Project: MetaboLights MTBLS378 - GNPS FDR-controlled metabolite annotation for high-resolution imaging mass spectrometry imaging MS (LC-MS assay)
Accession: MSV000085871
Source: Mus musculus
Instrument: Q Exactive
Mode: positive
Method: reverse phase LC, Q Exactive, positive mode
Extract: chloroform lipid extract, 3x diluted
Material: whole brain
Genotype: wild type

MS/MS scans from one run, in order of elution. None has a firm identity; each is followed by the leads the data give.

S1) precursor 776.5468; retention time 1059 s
57.0707 [68] = C4H9+
67.0551 [56] = C5H7+
69.0707 [60] = C5H9+
81.0706 [94] = C6H9+
83.0862 [92] = C6H11+
86.0970 [122] = C5H12N+
87.0924 [50]
95.0861 [143] = C7H11+
97.1017 [70] = C7H13+
109.1015 [71] = C8H13+
125.0003 [50] = C2H6O4P+
184.0734 [1000]
262.2534 [57] = C18H32N+
264.2677 [91]
339.2899 [48] = C21H39O3+
480.3078 [64]
591.5350 [299] = C38H71O4+ loss of C3H8NO6P
635.5111 [69]
Tentative composition C41H79NO10P+. A better scan would help confirm this. Confidence 0.64.

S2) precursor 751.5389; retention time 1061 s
67.0551 [235] = C5H7+
69.0707 [153] = C5H9+
79.0550 [60] = C6H7+
81.0705 [281] = C6H9+
83.0862 [47] = C6H11+
86.0971 [143] = C5H12N+
93.0705 [47] = C7H9+
95.0861 [277] = C7H11+
96.0893 [53]
109.1017 [59] = C8H13+
184.0734 [1000]
185.0776 [265]
186.0784 [125]
264.2698 [69] = C18H34N+
391.2790 [67]
610.5257 [433]
723.8144 [47]
751.5435 [589] = C42H76N2O7P+ precursor
Tentative composition C42H76N2O7P+. A better scan would help confirm this. Confidence 0.72.

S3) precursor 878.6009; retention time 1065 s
67.0549 [29]
81.0706 [24]
86.0969 [12]
95.0860 [44] = C7H11+
109.1016 [27]
121.1015 [14]
184.0735 [92]
236.2378 [12]
252.2684 [171]
264.2686 [1000] = C18H34N+
282.2799 [78] = C18H36NO+
600.5687 [32]
618.5826 [118] = C40H76NO3+
636.5915 [46]
723.8851 [21]
780.6353 [727]
798.6494 [64] = C46H88NO9+ loss of SO3
860.5881 [28]
A weak lead: SHexCer 40:2;O3, C46H87NO12S, [M+H]+. Confidence 0.60.

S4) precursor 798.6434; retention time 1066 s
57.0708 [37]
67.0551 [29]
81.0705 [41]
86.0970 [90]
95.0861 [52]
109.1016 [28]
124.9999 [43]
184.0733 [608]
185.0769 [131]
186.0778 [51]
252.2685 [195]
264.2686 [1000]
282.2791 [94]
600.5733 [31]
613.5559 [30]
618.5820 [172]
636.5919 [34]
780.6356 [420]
Mass differences fit H2O to 780.6356, C6H12O6 to 618.5820. Low-mass fragments fit 95.0861 C7H11+, 86.0970 C5H12N+. No formula scored well. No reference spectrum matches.

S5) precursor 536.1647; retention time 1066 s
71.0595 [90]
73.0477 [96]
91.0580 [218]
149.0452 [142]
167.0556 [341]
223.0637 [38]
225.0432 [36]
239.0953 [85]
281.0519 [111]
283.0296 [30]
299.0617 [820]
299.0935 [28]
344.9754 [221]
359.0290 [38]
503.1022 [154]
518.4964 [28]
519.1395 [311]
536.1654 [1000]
Mass differences fit NH3 to 519.1395. Low-mass fragments fit 149.0452 C5H9O5+. No formula scored well. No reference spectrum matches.

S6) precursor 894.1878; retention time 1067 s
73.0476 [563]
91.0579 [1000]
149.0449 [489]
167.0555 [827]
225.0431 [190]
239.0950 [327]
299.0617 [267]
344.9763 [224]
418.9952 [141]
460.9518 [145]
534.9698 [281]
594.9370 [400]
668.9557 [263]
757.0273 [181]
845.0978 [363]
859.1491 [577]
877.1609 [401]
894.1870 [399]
Likely siloxane background ion. Confidence 0.95.

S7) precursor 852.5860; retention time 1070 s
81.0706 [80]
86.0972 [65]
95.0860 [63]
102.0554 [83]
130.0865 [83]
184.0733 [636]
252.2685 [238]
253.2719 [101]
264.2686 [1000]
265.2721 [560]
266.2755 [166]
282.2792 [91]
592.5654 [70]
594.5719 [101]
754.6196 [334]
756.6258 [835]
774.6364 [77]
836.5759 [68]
Low-mass fragments fit 130.0865 C6H12NO2+, 102.0554 C4H8NO2+, 95.0860 C7H11+, 86.0972 C5H12N+, 81.0706 C6H9+. No formula scored well. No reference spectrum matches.

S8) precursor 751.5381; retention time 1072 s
67.0550 [138] = C5H7+
69.0707 [72] = C5H9+
79.0550 [114] = C6H7+
81.0705 [117] = C6H9+
86.0970 [119] = C5H12N+
91.0548 [104] = C7H7+
93.0704 [125] = C7H9+
95.0862 [118] = C7H11+
107.0859 [68] = C8H11+
184.0735 [1000]
185.0773 [262]
186.0778 [115]
365.2637 [135]
366.2672 [116]
386.2761 [91]
387.2809 [102] = C27H35N2+
388.2815 [78]
610.5242 [156] = C40H68NO3+ loss of C2H8NO4P
Tentative composition C42H76N2O7P+. A better scan would help confirm this. Confidence 0.67.

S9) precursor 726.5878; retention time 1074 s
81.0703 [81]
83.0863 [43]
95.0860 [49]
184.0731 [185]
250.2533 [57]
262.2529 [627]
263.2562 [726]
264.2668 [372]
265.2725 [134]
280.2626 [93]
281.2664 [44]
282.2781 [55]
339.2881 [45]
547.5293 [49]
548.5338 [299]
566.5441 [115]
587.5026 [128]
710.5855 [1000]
The ion is C42H80NO8+. Some main peaks are unassigned, so the spectrum may be mixed.

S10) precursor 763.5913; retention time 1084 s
60.0816 [38]
86.0970 [162] = C5H12N+
87.1003 [38]
104.1072 [12]
125.0000 [66] = C2H6O4P+
127.0041 [17]
184.0734 [1000]
185.0770 [345]
186.0779 [260]
187.0813 [30]
578.5212 [17]
763.5957 [595] = C41H84N2O8P+ precursor
Tentative composition C41H84N2O8P+. Confidence 0.68.

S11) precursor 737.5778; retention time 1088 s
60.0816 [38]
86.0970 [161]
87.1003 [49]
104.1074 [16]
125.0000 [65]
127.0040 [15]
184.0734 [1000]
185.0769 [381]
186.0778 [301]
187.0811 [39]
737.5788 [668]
Low-mass fragments fit 86.0970 C5H12N+. Candidate ion formulas, none certain: C39H82N2O8P+ 0.09. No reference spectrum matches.

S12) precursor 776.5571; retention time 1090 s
55.0551 [357] = C4H7+
57.0343 [76] = C3H5O+
57.0707 [296] = C4H9+
67.0552 [90] = C5H7+
69.0706 [822] = C5H9+
70.0740 [92]
71.0863 [190] = C5H11+
81.0706 [93] = C6H9+
83.0862 [647] = C6H11+
84.0895 [180]
85.1018 [74] = C6H13+
95.0862 [159] = C7H11+
97.1018 [509] = C7H13+
111.1172 [187] = C8H15+
635.5340 [85]
636.5442 [183]
637.5464 [1000] = C42H71NO3+•
724.1265 [70]
C45H79NO7P+; most likely C45H78NO7P as [M+H]+. No structure assigned. Class: Glycerophospholipids. A better scan would help confirm this. Confidence 0.84.

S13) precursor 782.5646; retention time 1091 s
57.0709 [46] = C4H9+
67.0552 [36] = C5H7+
69.0708 [43] = C5H9+
71.0738 [32]
71.0864 [43] = C5H11+
81.0707 [51] = C6H9+
83.0864 [49] = C6H11+
85.1019 [34] = C6H13+
86.0970 [257] = C5H12N+
95.0859 [58] = C7H11+
109.1018 [54] = C8H13+
121.1018 [32] = C9H13+
125.0002 [21]
135.1174 [18]
146.9818 [567] = C2H5NaO4P+
184.0734 [338]
577.5214 [18]
782.5676 [1000] = C42H82NNaO8P+ precursor
C42H82NNaO8P+; most likely C42H82NO8P as [M+Na]+. No structure assigned. Class: Glycerophospholipids. Confidence 0.74.

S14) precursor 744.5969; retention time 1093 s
56.0504 [19]
67.0551 [16]
81.0706 [28]
93.0705 [18]
95.0862 [30]
97.1018 [19]
109.1015 [19]
121.1015 [19]
135.1169 [16]
184.0734 [90]
252.2686 [228] = C17H34N+
264.2687 [1000] = C18H34N+
282.2792 [88] = C18H36NO+
546.5244 [48] = C36H68NO2+ loss of C6H14O7
564.5350 [214] = C36H70NO3+ loss of C6H12O6
582.5456 [36]
726.5881 [513] = C42H80NO8+ loss of H2O
744.5948 [40] = C42H82NO9+ precursor
A weak lead: HexCer 36:1;O3, C42H81NO9, [M+H]+. Confidence 0.51.

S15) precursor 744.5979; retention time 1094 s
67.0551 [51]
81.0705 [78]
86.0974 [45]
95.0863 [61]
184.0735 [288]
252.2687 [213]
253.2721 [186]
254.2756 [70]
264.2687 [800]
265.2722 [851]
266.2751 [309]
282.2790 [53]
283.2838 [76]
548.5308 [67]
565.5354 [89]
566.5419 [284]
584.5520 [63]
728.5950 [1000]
The ion is C42H82NO9+. Some main peaks are unassigned, so the spectrum may be mixed.
